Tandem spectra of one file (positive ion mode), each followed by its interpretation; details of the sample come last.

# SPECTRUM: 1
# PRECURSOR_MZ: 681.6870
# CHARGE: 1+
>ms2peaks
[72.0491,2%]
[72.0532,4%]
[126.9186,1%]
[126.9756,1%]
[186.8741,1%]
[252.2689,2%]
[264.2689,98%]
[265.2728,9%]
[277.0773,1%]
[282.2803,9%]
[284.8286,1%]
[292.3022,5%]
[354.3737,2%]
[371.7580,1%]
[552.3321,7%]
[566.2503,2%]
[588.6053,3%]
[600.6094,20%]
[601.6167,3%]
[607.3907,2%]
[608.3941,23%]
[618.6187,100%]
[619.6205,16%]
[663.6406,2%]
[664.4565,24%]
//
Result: Tentative formulas, best first: C43H89N2O3+ (52% of fragment height). If right, neutral C43H88N2O3, [M+H]+. Assuming C43H89N2O3+: assigned ions: 618.6187 C41H80NO2+, 600.6094 C41H78NO+, 282.2803 C18H36NO+, 264.2689 C18H34N+. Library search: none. Eluted at 1251 s.

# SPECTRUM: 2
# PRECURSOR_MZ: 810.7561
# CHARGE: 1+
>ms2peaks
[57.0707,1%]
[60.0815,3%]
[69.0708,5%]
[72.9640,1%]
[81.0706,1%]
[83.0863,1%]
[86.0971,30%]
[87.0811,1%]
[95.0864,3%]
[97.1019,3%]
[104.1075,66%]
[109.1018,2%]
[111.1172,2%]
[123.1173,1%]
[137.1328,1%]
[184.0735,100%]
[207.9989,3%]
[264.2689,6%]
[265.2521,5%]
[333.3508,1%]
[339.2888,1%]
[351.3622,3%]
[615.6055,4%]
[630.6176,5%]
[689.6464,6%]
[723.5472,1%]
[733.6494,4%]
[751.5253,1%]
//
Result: Small ions: 104.1075 C5H14NO+, 86.0971 C5H12N+. No confident formula. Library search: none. Eluted at 1318 s.

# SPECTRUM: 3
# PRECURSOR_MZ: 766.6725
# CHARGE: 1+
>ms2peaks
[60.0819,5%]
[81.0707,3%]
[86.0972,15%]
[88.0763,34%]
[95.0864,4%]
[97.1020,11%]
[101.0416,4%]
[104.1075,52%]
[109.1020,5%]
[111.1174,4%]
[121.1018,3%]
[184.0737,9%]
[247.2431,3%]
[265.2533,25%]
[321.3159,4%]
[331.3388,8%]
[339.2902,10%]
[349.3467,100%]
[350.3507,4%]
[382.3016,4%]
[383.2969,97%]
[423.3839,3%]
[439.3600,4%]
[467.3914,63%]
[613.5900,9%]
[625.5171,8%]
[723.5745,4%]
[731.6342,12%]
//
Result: Precursor loses H2O + NH3 to 731.6342. Small ions: 104.1075 C5H14NO+, 88.0763 C4H10NO+. No confident formula. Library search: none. Eluted at 1289 s.

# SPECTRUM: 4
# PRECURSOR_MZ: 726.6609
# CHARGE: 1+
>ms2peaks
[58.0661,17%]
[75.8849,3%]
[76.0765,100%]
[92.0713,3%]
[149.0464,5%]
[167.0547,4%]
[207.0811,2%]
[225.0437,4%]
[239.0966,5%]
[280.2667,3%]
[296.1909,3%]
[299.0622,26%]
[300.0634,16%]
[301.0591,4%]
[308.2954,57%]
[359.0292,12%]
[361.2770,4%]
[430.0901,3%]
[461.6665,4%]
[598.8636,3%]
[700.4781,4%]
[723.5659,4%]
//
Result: Ion formula probably C44H88NO6+. Eluted at 1259 s.
Assigned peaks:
  58.0661 = C3H8N+
  76.0765 = C3H10NO+
  308.2954 = C20H38NO+

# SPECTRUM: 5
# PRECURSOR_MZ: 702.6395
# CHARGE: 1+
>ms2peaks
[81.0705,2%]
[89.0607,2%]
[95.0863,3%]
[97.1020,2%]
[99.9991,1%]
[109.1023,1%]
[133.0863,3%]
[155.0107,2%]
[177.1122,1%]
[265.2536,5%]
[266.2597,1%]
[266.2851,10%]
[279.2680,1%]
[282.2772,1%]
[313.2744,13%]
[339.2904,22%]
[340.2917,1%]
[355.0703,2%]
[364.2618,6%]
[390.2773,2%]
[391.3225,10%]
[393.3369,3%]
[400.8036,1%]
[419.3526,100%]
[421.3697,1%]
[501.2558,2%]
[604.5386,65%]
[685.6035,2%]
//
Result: Likely formula C45H80O4 ([M+NH4]+, ion C45H84NO4+). Eluted at 1262 s.
Assigned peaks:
  265.2536 = C18H33O+
  266.2851 = C18H36N+
  313.2744 = C19H37O3+
  339.2904 = C21H39O3+
  391.3225 = C25H43O3+
  419.3526 = C27H47O3+

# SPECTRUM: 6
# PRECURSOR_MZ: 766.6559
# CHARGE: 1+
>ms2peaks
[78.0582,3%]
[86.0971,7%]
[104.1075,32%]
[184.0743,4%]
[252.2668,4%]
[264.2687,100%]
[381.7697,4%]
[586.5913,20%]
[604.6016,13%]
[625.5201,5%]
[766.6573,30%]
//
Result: Ion formula probably C46H88NO7+. Eluted at 1366 s.
Assigned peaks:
  86.0971 = C5H12N+
  104.1075 = C5H14NO+
  264.2687 = C18H34N+
  586.5913 = C40H76NO+
  604.6016 = C40H78NO2+
  766.6573 = C46H88NO7+ (precursor)

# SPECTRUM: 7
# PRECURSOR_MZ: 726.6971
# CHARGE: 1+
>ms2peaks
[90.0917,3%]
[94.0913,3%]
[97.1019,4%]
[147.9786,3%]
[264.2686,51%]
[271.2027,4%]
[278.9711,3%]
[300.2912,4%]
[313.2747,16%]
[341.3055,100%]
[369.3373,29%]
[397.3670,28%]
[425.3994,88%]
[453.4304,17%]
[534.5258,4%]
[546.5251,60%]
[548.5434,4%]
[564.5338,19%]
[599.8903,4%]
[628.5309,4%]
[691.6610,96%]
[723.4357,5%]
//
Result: The ion is C45H92NO5+. Likely class: Glycerolipids. This scan alone may not settle the call. Eluted at 1340 s.
Assigned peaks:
  97.1019 = C7H13+
  264.2686 = C18H34N+
  300.2912 = C18H38NO2+
  313.2747 = C19H37O3+
  341.3055 = C21H41O3+
  369.3373 = C23H45O3+
  397.3670 = C25H49O3+
  425.3994 = C27H53O3+
  453.4304 = C29H57O3+
  691.6610 = C45H87O4+ (H2O + NH3 lost)

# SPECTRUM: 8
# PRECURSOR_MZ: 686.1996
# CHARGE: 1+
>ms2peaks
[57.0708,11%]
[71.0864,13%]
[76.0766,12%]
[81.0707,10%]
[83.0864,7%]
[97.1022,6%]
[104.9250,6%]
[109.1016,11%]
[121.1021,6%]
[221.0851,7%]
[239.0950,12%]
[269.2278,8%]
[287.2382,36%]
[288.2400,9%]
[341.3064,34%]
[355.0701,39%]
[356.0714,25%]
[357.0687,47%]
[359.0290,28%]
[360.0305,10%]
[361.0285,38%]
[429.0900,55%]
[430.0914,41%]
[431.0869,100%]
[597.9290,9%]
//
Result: Small ions: 109.1016 C8H13+, 81.0707 C6H9+. No confident formula. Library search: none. Eluted at 1259 s.

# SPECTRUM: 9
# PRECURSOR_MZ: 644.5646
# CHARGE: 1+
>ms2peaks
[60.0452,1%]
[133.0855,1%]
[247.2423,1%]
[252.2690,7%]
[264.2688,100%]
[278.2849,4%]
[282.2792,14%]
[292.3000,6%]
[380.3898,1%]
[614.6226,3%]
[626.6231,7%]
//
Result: Ion formula probably C41H74NO4+. Eluted at 1248 s.
Assigned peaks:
  252.2690 = C17H34N+
  264.2688 = C18H34N+
  282.2792 = C18H36NO+
  292.3000 = C20H38N+

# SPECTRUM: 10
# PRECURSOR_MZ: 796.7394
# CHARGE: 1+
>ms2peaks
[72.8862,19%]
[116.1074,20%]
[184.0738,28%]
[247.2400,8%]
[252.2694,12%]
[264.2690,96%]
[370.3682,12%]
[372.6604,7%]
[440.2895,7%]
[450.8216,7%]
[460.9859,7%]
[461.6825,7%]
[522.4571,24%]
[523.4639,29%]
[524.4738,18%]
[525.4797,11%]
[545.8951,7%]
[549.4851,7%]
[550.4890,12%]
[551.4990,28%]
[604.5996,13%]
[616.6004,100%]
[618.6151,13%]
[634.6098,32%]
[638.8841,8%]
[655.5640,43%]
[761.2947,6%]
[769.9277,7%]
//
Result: Ion formula probably C49H98NO6+. Eluted at 1349 s.

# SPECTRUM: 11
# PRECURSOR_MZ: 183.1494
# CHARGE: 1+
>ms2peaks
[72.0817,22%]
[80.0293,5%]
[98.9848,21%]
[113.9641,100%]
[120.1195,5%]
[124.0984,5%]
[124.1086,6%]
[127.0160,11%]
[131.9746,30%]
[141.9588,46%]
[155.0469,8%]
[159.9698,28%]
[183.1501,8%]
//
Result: Likely inorganic or metal-containing ion. Eluted at 1273 s.

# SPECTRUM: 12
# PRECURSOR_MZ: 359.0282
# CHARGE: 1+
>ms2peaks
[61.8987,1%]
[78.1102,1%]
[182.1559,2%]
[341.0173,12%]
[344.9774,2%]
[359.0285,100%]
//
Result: Precursor loses H2O to 341.0173. Tentative formulas, best first: C18H16BrO3+ (42% of fragment height). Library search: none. Eluted at 1296 s.

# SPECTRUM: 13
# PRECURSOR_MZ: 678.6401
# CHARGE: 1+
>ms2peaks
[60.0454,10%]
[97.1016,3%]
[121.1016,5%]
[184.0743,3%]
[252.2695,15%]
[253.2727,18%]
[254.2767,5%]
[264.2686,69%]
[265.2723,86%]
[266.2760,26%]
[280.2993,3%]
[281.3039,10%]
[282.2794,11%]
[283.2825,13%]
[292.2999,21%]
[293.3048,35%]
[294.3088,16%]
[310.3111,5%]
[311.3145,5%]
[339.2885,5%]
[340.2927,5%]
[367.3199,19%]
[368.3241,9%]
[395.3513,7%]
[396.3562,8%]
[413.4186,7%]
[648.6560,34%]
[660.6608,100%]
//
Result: Ion formula probably C43H84NO4+. Much of the strong signal is not assigned to this ion. Eluted at 1253 s.

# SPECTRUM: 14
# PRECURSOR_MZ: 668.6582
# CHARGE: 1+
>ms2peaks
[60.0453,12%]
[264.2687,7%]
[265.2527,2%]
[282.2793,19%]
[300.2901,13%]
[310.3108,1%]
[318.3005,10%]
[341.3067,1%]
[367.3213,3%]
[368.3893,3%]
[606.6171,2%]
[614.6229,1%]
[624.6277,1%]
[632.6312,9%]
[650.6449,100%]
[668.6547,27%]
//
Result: A weak lead: Cer 42:0;O3, C42H85NO4, [M+H]+. Eluted at 1247 s.
Assigned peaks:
  60.0453 = C2H6NO+
  264.2687 = C18H34N+
  282.2793 = C18H36NO+
  300.2901 = C18H38NO2+
  318.3005 = C18H40NO3+
  650.6449 = C42H84NO3+ (H2O lost)
  668.6547 = C42H86NO4+ (precursor)

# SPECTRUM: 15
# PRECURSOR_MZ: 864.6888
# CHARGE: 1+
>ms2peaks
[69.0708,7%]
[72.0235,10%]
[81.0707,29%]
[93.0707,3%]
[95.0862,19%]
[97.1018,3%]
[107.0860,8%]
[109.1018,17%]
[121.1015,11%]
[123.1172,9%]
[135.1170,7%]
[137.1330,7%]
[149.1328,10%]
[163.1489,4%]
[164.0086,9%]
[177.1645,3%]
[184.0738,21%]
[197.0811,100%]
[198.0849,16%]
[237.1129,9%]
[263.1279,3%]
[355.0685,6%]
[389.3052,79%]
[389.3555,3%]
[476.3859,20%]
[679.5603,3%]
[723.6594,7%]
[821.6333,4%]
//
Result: Small ions: 149.1328 C11H17+, 137.1330 C10H17+, 135.1170 C10H15+, 123.1172 C9H15+, 121.1015 C9H13+, 109.1018 C8H13+, 107.0860 C8H11+, 95.0862 C7H11+, 81.0707 C6H9+. No confident formula. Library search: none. Eluted at 1274 s.

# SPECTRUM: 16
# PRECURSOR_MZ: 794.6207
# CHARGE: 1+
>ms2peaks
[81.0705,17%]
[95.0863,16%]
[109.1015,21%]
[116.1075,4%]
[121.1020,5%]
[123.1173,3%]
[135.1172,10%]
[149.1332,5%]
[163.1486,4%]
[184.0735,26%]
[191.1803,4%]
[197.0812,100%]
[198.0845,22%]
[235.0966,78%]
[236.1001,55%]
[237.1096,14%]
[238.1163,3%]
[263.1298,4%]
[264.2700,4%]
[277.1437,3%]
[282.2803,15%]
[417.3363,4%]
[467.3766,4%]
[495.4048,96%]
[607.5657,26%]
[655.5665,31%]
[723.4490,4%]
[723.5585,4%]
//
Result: Small ions: 149.1332 C11H17+, 135.1172 C10H15+, 109.1015 C8H13+, 95.0863 C7H11+, 81.0705 C6H9+. No confident formula. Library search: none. Eluted at 1268 s.

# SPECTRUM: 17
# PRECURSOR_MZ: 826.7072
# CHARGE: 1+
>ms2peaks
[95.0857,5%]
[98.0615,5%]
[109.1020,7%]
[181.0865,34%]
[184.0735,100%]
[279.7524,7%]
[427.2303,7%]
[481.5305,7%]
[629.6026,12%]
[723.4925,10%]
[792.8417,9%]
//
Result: Small ions: 109.1020 C8H13+, 95.0857 C7H11+. No confident formula. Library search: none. Eluted at 1309 s.

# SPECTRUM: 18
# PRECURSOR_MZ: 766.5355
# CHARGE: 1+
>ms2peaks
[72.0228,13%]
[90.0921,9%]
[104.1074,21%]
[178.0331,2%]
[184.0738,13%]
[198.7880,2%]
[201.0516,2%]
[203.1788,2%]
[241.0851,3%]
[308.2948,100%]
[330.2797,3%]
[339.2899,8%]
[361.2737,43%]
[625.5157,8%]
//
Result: Ion formula probably C41H78NNaO8P+. This ion alone may not settle the call. Eluted at 1260 s.
Assigned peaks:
  90.0921 = C4H12NO+
  104.1074 = C5H14NO+
  308.2948 = C20H38NO+
  339.2899 = C21H39O3+
  361.2737 = C23H37O3+
  625.5157 = C39H70NaO4+

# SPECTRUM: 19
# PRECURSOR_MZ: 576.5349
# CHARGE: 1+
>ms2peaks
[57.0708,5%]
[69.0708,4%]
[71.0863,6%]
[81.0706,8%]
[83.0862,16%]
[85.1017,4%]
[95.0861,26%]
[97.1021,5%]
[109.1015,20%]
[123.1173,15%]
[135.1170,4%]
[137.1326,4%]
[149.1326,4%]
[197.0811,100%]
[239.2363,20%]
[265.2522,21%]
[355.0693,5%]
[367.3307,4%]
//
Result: Ion formula probably C37H70NO3+. Eluted at 1325 s.
Assigned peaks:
  57.0708 = C4H9+
  69.0708 = C5H9+
  71.0863 = C5H11+
  81.0706 = C6H9+
  83.0862 = C6H11+
  95.0861 = C7H11+
  97.1021 = C7H13+
  109.1015 = C8H13+
  123.1173 = C9H15+
  135.1170 = C10H15+
  137.1326 = C10H17+
  149.1326 = C11H17+
  239.2363 = C16H31O+
  265.2522 = C18H33O+

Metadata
Source: Mus musculus
Acquired on: Q Exactive
This injection: material: whole brain; genotype: wild type; extract: chloroform lipid extract, 3x diluted
Project: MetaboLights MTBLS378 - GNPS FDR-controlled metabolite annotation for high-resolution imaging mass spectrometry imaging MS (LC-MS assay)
Keywords: GNPS Metabolomics MetaboLights
